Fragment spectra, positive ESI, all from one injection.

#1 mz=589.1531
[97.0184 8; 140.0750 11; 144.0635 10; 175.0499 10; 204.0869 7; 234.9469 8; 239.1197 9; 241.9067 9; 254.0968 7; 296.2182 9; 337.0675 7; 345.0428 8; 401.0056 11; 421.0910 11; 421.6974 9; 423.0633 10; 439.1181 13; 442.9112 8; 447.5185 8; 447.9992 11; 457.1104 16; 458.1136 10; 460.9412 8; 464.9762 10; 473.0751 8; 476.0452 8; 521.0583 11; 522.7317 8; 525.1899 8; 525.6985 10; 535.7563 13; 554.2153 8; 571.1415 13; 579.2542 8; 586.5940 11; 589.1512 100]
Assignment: The ion is C26H30NaO14+. This ion alone may not settle the call. tR 150 s.

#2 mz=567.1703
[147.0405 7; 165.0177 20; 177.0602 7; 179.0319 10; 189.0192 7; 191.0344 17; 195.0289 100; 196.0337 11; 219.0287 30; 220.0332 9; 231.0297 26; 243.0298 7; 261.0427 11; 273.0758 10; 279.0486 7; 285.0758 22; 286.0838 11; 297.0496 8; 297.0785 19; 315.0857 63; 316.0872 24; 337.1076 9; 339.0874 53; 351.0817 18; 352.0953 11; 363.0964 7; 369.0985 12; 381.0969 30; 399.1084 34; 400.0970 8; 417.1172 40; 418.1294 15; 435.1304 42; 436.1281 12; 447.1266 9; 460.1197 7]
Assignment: [M+H]+ of C26H30O14; a weak lead is O=C1CC(c2ccc(O)cc2)Oc2cc(O)c(C3OC(CO)C(O)C(O)C3OC3OCC(O)C(O)C3O)c(O)c21 or something close to it. Likely class: Flavonoids. tR 154 s.
Annotated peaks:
  447.1266 C22H23O10+
  435.1304 C21H23O10+
  417.1172 C21H21O9+
  399.1084 C21H19O8+
  369.0985 C20H17O7+
  339.0874 C19H15O6+
  337.1076 C20H17O5+
  315.0857 C17H15O6+
  285.0758 C16H13O5+
  279.0486 C13H11O7+
  273.0758 C15H13O5+
  261.0427 C6H13O11+
  243.0298 C13H7O5+
  231.0297 C12H7O5+
  219.0287 C11H7O5+
  195.0289 C9H7O5+
  191.0344 C10H7O4+
  165.0177 C8H5O4+

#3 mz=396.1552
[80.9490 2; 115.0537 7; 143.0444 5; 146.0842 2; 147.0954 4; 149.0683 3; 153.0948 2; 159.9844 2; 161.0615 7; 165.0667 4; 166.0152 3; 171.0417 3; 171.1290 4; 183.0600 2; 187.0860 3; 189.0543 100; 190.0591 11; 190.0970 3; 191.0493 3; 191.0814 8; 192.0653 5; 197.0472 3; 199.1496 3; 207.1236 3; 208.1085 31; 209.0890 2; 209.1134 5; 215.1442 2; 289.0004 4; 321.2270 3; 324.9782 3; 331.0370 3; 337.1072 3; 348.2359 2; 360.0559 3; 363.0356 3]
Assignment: Ion formula probably C21H22N3O5+. tR 225 s.
Annotated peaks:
  208.1085 C10H14N3O2+
  192.0653 C10H10NO3+
  191.0814 C10H11N2O2+
  189.0543 C11H9O3+
  143.0444 C5H7N2O3+
  115.0537 C9H7+

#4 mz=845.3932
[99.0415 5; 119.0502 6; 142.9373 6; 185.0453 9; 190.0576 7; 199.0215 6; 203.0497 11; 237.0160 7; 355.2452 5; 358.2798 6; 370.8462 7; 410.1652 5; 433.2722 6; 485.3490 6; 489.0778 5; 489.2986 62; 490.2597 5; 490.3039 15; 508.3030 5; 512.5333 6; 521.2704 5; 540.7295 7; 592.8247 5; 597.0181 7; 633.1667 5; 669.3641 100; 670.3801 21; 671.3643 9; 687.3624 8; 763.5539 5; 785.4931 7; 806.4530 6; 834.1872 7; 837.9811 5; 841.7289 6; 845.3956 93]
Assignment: Ion formula probably C42H62NaO16+. tR 278 s.
Annotated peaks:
  845.3956 C42H62NaO16+ (precursor)
  199.0215 C6H8NaO6+
  185.0453 C8H9O5+
  119.0502 C8H7O+
  99.0415 C3H8NaO2+

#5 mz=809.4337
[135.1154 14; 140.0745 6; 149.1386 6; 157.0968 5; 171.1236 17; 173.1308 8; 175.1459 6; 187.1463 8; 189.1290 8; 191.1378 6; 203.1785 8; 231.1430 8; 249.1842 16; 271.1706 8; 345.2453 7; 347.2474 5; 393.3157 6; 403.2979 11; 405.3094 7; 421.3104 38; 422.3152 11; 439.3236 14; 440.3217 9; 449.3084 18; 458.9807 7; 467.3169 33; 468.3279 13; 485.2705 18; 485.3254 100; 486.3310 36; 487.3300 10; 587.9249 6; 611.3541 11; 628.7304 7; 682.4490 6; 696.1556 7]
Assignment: Likely formula C42H64O15 ([M+H]+, ion C42H65O15+). tR 279 s.
Annotated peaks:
  611.3541 C36H51O8+
  485.3254 C30H45O5+
  485.2705 C25H41O9+
  421.3104 C29H41O2+
  403.2979 C29H39O+
  393.3157 C28H41O+
  345.2453 C22H33O3+
  271.1706 C18H23O2+
  249.1842 C16H25O2+
  203.1785 C15H23+
  189.1290 C13H17O+
  187.1463 C14H19+
  173.1308 C13H17+
  135.1154 C10H15+

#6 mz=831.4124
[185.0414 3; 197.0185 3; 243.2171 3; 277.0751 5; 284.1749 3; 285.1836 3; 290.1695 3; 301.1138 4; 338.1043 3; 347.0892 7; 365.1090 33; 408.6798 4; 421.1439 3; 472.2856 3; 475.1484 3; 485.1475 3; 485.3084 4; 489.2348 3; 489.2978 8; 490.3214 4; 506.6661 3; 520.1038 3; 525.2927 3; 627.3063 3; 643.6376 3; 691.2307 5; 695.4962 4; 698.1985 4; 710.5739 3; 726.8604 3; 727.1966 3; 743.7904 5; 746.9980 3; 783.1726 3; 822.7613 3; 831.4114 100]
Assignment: Ion formula probably C42H64NaO15+. tR 279 s.
Annotated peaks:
  831.4114 C42H64NaO15+ (precursor)
  627.3063 C31H47O13+
  475.1484 C20H27O13+
  301.1138 C10H21O10+
  277.0751 C7H17O11+
  185.0414 C6H10NaO5+

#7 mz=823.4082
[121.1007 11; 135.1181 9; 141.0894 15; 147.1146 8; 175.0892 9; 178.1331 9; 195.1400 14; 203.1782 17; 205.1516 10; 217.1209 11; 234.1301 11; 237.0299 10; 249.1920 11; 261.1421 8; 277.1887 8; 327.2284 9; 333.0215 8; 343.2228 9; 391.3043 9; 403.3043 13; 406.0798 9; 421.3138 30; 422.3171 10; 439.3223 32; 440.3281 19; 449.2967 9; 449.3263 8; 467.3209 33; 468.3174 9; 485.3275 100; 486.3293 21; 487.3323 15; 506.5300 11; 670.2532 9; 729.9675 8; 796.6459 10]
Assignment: Ion formula probably C42H63O16+. tR 280 s.
Annotated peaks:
  467.3209 C23H47O9+
  449.3263 C27H45O5+
  403.3043 C22H43O6+
  391.3043 C21H43O6+
  327.2284 C22H31O2+
  217.1209 C14H17O2+
  203.1782 C15H23+
  195.1400 C12H19O2+
  141.0894 C8H13O2+
  135.1181 C10H15+
  121.1007 C9H13+

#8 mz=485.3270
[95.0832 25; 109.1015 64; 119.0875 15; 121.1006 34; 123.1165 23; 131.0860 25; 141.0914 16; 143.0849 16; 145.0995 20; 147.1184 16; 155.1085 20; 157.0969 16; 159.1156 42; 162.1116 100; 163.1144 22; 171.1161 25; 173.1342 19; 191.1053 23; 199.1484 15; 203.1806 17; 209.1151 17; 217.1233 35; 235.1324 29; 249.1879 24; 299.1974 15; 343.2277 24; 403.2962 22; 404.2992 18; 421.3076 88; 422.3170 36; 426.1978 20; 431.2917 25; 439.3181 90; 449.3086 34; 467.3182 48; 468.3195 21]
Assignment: The ion is C30H45O5+. tR 301 s.
Annotated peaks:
  467.3182 C30H43O4+ (loss of H2O)
  449.3086 C30H41O3+ (loss of 2 H2O)
  439.3181 C29H43O3+ (loss of CH2O2)
  431.2917 C30H39O2+ (loss of 3 H2O)
  421.3076 C29H41O2+ (loss of CH2O2 + H2O)
  403.2962 C29H39O+ (loss of CH6O4)
  343.2277 C22H31O3+
  299.1974 C20H27O2+
  235.1324 C14H19O3+
  217.1233 C14H17O2+
  209.1151 C12H17O3+
  203.1806 C15H23+
  199.1484 C15H19+
  191.1053 C12H15O2+
  173.1342 C13H17+
  171.1161 C13H15+
  159.1156 C12H15+
  147.1184 C11H15+
  145.0995 C11H13+
  143.0849 C11H11+
  141.0914 C8H13O2+
  131.0860 C10H11+
  123.1165 C9H15+
  121.1006 C9H13+
  109.1015 C8H13+

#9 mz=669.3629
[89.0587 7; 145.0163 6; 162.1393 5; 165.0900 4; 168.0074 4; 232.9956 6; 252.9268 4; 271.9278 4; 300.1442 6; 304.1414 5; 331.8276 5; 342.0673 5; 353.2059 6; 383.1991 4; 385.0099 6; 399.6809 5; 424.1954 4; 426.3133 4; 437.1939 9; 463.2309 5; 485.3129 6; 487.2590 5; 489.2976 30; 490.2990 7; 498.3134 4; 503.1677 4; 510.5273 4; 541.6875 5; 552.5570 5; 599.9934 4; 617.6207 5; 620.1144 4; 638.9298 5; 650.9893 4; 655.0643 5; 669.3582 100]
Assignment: Ion formula probably C36H54NaO10+. This ion alone may not settle the call. tR 302 s.

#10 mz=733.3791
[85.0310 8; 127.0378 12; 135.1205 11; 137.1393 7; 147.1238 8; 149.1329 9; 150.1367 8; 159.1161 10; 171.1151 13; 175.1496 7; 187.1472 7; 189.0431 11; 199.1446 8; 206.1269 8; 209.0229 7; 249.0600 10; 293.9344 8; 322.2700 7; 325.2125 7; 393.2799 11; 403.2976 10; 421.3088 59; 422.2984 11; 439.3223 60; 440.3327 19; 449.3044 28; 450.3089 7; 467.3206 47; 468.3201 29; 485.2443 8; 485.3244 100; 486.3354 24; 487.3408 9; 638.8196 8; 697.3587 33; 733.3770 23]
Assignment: Ion formula probably C39H57O13+. tR 307 s.
Annotated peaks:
  733.3770 C39H57O13+ (precursor)
  697.3587 C39H53O11+ (loss of 2 H2O)
  485.3244 C30H45O5+
  449.3044 C30H41O3+
  421.3088 C29H41O2+
  403.2976 C29H39O+
  393.2799 C27H37O2+
  249.0600 C9H13O8+
  187.1472 C14H19+
  175.1496 C13H19+
  171.1151 C13H15+
  159.1161 C12H15+
  149.1329 C11H17+
  127.0378 C6H7O3+

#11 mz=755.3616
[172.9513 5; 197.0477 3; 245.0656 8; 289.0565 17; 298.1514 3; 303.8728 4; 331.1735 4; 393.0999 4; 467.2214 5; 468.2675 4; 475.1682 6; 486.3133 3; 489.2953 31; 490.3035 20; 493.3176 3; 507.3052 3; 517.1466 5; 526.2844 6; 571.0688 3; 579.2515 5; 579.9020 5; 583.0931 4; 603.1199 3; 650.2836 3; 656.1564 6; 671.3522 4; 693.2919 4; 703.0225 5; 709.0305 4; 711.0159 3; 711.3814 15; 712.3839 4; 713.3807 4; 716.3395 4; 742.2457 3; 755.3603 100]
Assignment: Ion formula probably C39H56NaO13+. tR 309 s.
Annotated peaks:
  755.3603 C39H56NaO13+ (precursor)
  579.2515 C31H40NaO9+
  475.1682 C26H28NaO7+
  467.2214 C22H36NaO9+
  289.0565 C11H13O9+

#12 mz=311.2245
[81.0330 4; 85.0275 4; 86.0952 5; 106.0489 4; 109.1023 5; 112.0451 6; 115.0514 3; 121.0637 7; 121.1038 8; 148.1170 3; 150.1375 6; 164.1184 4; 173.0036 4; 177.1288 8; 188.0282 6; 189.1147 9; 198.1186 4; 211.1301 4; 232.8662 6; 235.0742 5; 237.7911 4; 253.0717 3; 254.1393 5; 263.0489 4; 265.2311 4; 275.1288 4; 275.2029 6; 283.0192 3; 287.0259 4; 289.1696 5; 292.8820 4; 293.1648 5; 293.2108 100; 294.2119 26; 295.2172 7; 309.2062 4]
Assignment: Likely formula C18H30O4 ([M+H]+, ion C18H31O4+). A better scan would help confirm this. tR 331 s.
Annotated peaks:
  293.2108 C18H29O3+ (loss of H2O)
  275.2029 C18H27O2+ (loss of 2 H2O)
  177.1288 C12H17O+
  121.0637 C8H9O+
  109.1023 C8H13+
  85.0275 C4H5O2+
  81.0330 C5H5O+
Candidates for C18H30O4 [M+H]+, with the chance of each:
  Plymuthipyranone B, CCCCCCCCCC1CC(=O)C(=C(O)CCC)C(=O)O1: 4%
  none of these: 96%

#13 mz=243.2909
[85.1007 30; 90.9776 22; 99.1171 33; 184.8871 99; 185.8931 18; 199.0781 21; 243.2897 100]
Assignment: Formula: undetermined. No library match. tR 490 s.

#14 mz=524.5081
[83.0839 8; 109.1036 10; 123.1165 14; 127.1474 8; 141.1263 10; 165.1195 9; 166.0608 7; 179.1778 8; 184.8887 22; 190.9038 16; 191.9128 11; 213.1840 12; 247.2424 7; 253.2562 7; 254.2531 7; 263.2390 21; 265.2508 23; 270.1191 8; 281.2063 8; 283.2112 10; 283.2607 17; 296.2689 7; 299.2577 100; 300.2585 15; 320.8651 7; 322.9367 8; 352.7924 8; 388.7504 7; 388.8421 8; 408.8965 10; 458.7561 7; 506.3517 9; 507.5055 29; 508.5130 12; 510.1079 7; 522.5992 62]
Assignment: Low-mass fragments fit 127.1474 C9H19+, 83.0839 C6H11+. Formula: undetermined. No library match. tR 518 s.

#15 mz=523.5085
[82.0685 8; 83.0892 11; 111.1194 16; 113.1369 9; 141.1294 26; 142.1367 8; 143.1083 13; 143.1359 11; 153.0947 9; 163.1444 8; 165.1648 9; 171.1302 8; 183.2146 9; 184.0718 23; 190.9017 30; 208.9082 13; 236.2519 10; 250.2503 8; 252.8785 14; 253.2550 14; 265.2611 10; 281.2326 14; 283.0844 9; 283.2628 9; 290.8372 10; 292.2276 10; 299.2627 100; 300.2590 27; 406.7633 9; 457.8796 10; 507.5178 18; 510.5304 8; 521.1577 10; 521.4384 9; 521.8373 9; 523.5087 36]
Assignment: Low-mass fragments fit 165.1648 C12H21+, 143.1083 C8H15O2+. Formula: undetermined. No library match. tR 521 s.

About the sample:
Source: Homo sapiens
MS platform: impact
Study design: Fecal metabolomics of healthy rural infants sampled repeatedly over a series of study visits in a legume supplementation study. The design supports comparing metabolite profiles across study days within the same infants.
Extract: ethanol-water (9:1)
Material: feces
Time: day 0
Method: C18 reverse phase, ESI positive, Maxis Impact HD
Clinical group: healthy
Dataset: Malawi Legume Study
Keywords: Stool, metabolomics
Accession: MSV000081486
